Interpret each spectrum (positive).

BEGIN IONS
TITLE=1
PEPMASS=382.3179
156.139 26 C9H18NO+
183.150 100 C10H19N2O+
184.154 11
199.132 22
293.195 6
END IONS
Best ion formula, uncertain: C20H40N5O2+. This ion alone may not settle the call. tR 2.9 min.

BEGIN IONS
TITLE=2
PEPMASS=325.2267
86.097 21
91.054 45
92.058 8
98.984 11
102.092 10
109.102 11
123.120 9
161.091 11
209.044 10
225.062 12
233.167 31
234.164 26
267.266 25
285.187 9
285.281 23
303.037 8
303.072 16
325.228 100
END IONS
Best ion formula, uncertain: C21H29N2O+. tR 3.0 min.

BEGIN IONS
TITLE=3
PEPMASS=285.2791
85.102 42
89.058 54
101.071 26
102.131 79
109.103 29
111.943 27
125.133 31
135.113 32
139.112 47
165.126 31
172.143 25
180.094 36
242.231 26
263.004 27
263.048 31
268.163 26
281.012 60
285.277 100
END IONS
Best ion formula, uncertain: C18H37O2+. tR 3.1 min.

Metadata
Acquired on: maXis
Run type: blank
Dataset: AMG 500 09202016
Repository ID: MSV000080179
